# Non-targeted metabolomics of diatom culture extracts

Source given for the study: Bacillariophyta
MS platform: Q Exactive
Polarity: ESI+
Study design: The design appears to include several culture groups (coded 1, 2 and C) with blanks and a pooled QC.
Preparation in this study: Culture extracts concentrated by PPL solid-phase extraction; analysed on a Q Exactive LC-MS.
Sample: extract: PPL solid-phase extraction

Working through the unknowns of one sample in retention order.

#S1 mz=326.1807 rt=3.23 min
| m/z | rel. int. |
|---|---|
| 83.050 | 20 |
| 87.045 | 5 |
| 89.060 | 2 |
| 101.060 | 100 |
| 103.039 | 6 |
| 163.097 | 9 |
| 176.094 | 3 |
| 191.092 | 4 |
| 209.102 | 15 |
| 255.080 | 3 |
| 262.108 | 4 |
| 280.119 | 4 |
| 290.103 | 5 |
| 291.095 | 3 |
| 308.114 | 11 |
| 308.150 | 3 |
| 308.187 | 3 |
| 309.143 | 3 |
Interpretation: Best ion formula, uncertain: C13H28NO8+. This spectrum alone may not be enough to confirm it.

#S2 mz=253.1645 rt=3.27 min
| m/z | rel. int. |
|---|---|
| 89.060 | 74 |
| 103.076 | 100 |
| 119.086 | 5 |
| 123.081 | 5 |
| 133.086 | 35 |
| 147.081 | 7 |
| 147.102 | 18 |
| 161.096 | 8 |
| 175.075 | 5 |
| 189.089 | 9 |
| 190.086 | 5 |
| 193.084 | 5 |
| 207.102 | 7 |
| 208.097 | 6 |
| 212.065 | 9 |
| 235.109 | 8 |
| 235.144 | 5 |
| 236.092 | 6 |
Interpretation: Fragments: 147.102 C7H15O3+, 133.086 C6H13O3+, 119.086 C9H11+, 103.076 C5H11O2+, 89.060 C4H9O2+. Tentatively 2,5,8,11,14-Pentaoxahexadecan-16-ol, COCCOCCOCCOCCOCCO or a related isomer (C11H24O6, [M+H]+). Class: Organooxygen compounds.
Structure candidates for C11H24O6 [M+H]+, most likely first: 2,5,8,11,14-Pentaoxahexadecan-16-ol, COCCOCCOCCOCCOCCO (21%) | something else (79%)

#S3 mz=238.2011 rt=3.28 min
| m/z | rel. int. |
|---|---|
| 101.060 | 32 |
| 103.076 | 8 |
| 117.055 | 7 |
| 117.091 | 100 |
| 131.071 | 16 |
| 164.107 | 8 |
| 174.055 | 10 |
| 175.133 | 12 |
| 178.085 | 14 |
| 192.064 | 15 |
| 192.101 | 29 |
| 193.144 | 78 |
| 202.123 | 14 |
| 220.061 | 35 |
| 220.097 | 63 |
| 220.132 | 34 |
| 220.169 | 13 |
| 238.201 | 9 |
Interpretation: Neutral losses: C2H7N to 193.144. C11H28NO4+; most likely C11H24O4 as [M+NH4]+. No structure assigned. This scan alone may not settle the call.

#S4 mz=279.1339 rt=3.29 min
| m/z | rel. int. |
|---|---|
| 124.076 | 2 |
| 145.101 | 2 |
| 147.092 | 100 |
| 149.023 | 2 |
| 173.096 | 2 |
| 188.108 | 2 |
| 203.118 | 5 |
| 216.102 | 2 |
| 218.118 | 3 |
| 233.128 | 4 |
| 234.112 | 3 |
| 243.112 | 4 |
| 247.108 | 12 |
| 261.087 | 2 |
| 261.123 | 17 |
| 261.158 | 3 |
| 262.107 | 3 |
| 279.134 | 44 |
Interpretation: Neutral losses: H2O to 261.123, CH4O to 247.108, C5H8O4 to 147.092. Peaks explained: 261.123 C14H17N2O3+, 247.108 C13H15N2O3+, 203.118 C12H15N2O+, 147.092 C9H11N2+. C14H19N2O4+; most likely C14H18N2O4 as [M+H]+. No structure assigned.
Structure candidates for C14H18N2O4 [M+H]+, most likely first: alpha-ribazole, Cc1cc2ncn(C3OC(CO)C(O)C3O)c2cc1C (13%) | something else (87%)

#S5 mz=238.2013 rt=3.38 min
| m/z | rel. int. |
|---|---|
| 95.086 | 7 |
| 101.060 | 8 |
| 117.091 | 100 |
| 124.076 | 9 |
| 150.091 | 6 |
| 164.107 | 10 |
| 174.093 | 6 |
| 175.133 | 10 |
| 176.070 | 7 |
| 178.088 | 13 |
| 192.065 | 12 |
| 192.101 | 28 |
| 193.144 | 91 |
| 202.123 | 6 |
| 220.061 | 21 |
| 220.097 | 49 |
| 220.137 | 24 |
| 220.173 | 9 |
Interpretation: Neutral losses: C2H7N to 193.144. Assigned ions: 193.144 C9H21O4+, 175.133 C9H19O3+, 117.091 C6H13O2+, 101.060 C5H9O2+, 95.086 C7H11+. C11H28NO4+; most likely C11H24O4 as [M+NH4]+. No structure assigned.

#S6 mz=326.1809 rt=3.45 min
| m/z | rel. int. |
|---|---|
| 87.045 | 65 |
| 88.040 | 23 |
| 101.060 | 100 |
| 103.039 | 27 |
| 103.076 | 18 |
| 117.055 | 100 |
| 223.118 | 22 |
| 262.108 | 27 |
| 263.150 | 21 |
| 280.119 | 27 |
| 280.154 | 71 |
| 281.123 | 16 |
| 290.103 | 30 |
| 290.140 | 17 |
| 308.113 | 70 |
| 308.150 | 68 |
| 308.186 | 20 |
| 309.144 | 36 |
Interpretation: Low-mass fragments fit 117.055 C5H9O3+, 101.060 C5H9O2+, 87.045 C4H7O2+. No formula scored well. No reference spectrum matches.

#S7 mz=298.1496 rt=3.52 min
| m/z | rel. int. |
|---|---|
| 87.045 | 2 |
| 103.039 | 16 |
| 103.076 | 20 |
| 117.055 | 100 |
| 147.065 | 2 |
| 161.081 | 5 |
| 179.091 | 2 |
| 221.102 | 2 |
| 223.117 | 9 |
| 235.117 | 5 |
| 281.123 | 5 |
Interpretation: Fragment formulas: 117.055 C5H9O3+, 103.076 C5H11O2+. [M+NH4]+ of C11H20O8; best candidate, uncertain: COC(=O)COCCOCCOCCOCC(=O)O.
Structure candidates for C11H20O8 [M+NH4]+, most likely first: COC(=O)COCCOCCOCCOCC(=O)O (57%) | something else (43%)

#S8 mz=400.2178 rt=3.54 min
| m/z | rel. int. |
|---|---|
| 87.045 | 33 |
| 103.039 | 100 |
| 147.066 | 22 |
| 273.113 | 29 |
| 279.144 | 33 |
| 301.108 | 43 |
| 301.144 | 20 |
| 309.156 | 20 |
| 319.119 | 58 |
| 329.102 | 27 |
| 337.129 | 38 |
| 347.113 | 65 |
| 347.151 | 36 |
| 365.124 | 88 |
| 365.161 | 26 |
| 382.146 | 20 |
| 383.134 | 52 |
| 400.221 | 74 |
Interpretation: Neutral losses: C3H9NO2 to 309.156. C16H34NO10+; most likely C16H30O10 as [M+NH4]+. No structure assigned. Much of the strong signal is not assigned to this ion.

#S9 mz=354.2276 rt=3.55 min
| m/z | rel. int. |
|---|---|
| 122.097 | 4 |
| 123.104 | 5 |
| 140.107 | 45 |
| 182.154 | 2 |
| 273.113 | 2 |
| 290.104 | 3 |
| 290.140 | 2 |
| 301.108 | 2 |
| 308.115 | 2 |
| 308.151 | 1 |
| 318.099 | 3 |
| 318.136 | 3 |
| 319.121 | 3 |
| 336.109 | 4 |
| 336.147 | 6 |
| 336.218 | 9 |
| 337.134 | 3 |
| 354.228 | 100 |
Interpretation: Neutral losses: H2O to 336.218. Peaks explained: 336.218 C19H30NO4+, 140.107 C8H14NO+, 122.097 C8H12N+. C19H32NO5+; most likely C19H31NO5 as [M+H]+. No structure assigned.

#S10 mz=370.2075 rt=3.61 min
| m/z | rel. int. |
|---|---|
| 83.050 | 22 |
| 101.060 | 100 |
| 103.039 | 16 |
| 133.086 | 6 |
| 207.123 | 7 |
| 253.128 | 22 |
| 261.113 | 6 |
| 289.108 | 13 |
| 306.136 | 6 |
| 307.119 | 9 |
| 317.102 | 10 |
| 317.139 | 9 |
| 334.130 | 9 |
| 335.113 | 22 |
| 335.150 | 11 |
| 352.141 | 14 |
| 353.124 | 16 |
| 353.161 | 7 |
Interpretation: Best ion formula, uncertain: C15H32NO9+. This spectrum alone may not be enough to confirm it.

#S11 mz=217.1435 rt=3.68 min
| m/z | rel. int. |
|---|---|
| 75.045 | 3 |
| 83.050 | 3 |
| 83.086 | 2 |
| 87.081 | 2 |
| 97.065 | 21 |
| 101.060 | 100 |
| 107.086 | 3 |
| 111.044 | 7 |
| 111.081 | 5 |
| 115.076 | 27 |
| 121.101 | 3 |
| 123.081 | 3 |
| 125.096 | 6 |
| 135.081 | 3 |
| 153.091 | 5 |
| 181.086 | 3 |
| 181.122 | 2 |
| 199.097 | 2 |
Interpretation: Fragment formulas: 125.096 C8H13O+, 115.076 C6H11O2+, 111.081 C7H11O+, 111.044 C6H7O2+, 101.060 C5H9O2+, 97.065 C6H9O+. C11H21O4+; most likely C11H20O4 as [M+H]+. No structure assigned.

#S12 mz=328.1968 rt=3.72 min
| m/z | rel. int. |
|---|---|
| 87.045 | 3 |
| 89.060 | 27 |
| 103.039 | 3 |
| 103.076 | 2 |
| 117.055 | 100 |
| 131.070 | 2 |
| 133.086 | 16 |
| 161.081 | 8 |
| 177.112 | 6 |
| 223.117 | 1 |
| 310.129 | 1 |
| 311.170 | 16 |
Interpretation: Fragments: 133.086 C6H13O3+, 117.055 C5H9O3+, 89.060 C4H9O2+. Likely COC(=O)COCCOCCOCCOCCOCCO (C13H26O8, [M+NH4]+).
Structure candidates for C13H26O8 [M+NH4]+, most likely first: COC(=O)COCCOCCOCCOCCOCCO (73%) | something else (27%)

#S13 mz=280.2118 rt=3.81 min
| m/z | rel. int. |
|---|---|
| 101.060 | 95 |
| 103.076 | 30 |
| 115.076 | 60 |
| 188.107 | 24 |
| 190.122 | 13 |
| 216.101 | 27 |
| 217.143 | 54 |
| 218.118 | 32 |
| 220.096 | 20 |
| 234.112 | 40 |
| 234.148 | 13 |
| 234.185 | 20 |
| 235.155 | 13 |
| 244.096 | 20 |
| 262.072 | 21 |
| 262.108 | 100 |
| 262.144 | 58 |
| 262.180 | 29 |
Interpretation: Neutral losses: C2H7N to 235.155. Best ion formula, uncertain: C13H30NO5+. This spectrum alone may not be enough to confirm it.

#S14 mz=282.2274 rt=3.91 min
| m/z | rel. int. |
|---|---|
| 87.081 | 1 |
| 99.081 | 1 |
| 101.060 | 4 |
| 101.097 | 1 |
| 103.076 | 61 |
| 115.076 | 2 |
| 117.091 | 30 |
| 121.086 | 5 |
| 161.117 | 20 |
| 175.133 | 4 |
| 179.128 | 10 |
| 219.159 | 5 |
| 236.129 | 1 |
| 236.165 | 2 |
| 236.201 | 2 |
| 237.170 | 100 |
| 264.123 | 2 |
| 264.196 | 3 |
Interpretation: Neutral losses: C2H7N to 237.170. Assigned ions: 237.170 C11H25O5+, 103.076 C5H11O2+. C13H32NO5+; most likely C13H28O5 as [M+NH4]+. No structure assigned.

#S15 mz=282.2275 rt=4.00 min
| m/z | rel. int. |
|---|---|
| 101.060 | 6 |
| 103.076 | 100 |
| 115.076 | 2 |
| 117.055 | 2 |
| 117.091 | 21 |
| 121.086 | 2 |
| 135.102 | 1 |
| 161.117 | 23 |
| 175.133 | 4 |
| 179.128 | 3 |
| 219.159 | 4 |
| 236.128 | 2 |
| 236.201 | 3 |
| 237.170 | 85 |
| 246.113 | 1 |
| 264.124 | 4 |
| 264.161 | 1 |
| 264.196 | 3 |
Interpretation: Neutral losses: C2H7N to 237.170. Fragments: 237.170 C11H25O5+, 117.091 C6H13O2+, 103.076 C5H11O2+, 101.060 C5H9O2+. C13H32NO5+; most likely C13H28O5 as [M+NH4]+. No structure assigned.

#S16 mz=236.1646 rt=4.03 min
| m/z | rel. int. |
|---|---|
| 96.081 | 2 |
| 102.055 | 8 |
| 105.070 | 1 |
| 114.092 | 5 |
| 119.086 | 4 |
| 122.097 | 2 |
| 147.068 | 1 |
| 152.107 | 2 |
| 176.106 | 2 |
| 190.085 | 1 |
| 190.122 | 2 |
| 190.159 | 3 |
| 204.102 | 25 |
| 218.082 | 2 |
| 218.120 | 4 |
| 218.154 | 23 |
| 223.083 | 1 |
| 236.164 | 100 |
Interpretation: Neutral losses: H2O to 218.154, CH2O2 to 190.159. Peaks explained: 218.154 C14H20NO+, 114.092 C6H12NO+, 102.055 C4H8NO2+. Composition C14H22NO2+; not identified further.

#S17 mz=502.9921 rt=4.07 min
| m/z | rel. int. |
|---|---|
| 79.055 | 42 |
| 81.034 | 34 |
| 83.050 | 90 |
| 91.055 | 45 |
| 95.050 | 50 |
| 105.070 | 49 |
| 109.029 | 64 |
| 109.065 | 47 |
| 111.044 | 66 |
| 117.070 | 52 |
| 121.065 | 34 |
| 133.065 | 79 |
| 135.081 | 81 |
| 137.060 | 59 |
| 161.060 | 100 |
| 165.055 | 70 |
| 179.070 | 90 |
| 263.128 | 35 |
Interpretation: Low-mass fragments fit 135.081 C9H11O+, 111.044 C6H7O2+, 83.050 C5H7O+. Candidate ion formulas, none certain: C15H12NaO18+ (92% of fragment height). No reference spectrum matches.

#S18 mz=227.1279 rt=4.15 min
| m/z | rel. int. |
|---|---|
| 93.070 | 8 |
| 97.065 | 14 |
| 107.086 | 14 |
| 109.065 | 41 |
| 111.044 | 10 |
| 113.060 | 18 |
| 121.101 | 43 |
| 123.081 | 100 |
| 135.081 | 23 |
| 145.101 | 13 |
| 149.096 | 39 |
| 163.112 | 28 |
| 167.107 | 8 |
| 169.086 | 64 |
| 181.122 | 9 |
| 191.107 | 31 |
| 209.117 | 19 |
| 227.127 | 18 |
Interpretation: Neutral losses: H2O to 209.117, 2 H2O to 191.107, CH2O2 + H2O to 163.112. Assigned ions: 191.107 C12H15O2+, 169.086 C9H13O3+, 163.112 C11H15O+, 149.096 C10H13O+, 135.081 C9H11O+, 109.065 C7H9O+. C12H19O4+; most likely C12H18O4 as [M+H]+. No structure assigned.

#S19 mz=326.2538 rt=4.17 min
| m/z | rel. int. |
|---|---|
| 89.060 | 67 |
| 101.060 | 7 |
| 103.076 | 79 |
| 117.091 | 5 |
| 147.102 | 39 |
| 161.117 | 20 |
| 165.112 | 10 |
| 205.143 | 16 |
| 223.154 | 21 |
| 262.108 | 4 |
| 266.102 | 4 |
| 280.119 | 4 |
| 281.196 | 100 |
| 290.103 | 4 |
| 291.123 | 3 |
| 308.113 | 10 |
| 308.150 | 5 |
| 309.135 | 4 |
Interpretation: Neutral losses: C2H7N to 281.196. Main product ions: 281.196 C13H29O6+, 103.076 C5H11O2+. Best ion formula, uncertain: C15H36NO6+.

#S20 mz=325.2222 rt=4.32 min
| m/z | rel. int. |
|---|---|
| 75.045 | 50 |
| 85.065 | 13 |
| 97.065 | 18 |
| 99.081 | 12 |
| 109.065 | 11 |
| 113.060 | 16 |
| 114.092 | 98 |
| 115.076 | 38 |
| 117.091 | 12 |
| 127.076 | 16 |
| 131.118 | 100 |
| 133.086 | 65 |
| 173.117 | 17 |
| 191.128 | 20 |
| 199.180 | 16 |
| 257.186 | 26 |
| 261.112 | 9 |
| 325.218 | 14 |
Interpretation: C15H33O7+; most likely C15H32O7 as [M+H]+. No structure assigned. This scan alone may not settle the call.

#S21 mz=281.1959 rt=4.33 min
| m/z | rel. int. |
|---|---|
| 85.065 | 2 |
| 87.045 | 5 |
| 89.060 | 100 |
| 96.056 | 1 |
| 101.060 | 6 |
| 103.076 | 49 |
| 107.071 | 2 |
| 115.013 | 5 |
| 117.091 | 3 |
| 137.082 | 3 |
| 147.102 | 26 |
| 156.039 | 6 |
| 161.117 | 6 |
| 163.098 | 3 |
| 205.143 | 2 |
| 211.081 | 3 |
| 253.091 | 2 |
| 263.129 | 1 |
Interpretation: Fragments: 161.117 C8H17O3+, 147.102 C7H15O3+, 103.076 C5H11O2+, 101.060 C5H9O2+, 89.060 C4H9O2+, 87.045 C4H7O2+. C13H29O6+; most likely C13H28O6 as [M+H]+. No structure assigned.

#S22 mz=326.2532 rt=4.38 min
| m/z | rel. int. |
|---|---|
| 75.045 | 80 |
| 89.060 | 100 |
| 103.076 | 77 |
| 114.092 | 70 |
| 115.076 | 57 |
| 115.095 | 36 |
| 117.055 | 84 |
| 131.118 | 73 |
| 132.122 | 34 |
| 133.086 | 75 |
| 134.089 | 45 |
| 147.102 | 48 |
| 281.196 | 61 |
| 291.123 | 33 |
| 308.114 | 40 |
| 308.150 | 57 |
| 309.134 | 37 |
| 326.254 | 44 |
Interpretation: Neutral losses: C2H7N to 281.196. Low-mass fragments fit 117.055 C5H9O3+, 89.060 C4H9O2+, 75.045 C3H7O2+. Possible markers: 89.060 (polyethylene glycol unit). No formula scored well. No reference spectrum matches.

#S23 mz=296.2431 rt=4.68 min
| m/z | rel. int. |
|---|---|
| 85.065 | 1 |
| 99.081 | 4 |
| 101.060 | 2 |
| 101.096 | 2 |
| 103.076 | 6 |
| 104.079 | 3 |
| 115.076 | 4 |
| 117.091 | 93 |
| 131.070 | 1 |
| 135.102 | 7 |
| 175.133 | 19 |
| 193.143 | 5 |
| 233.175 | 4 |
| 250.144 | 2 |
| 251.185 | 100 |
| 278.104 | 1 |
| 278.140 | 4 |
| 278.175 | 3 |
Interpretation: Neutral losses: C2H7N to 251.185. Peaks explained: 251.185 C12H27O5+, 117.091 C6H13O2+. [M+NH4]+ of C14H30O5; best candidate, uncertain: CCOCC(C)OCC(C)OCC(C)OCC(C)O. Class: Organooxygen compounds.
Structure candidates for C14H30O5 [M+NH4]+, most likely first: CCOCC(C)OCC(C)OCC(C)OCC(C)O (62%) | 2-[2-[2-(2-ethoxypropoxy)propoxy]propoxy]propan-1-ol, CCOC(C)COC(C)COC(C)COC(C)CO (6%) | something else (32%)

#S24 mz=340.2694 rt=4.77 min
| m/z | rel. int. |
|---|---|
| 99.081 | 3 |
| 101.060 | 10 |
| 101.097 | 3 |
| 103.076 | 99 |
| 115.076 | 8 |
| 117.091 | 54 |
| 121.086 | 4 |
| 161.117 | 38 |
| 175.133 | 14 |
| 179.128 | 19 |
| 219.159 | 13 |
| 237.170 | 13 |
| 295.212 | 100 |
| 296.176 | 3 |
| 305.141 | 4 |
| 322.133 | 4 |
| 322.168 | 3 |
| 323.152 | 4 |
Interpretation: Neutral losses: C2H7N to 295.212. Main product ions: 295.212 C14H31O6+, 103.076 C5H11O2+. Best ion formula, uncertain: C16H38NO6+.

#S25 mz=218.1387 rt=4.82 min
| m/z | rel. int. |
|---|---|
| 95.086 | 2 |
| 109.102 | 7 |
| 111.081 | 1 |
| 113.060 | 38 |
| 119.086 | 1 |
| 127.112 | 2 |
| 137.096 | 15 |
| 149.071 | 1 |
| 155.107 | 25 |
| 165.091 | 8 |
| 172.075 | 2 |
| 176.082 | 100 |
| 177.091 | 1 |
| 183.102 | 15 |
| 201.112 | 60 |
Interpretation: Neutral losses: NH3 to 201.112, H2O + NH3 to 183.102. C10H20NO4+; most likely C10H16O4 as [M+NH4]+. No structure assigned.
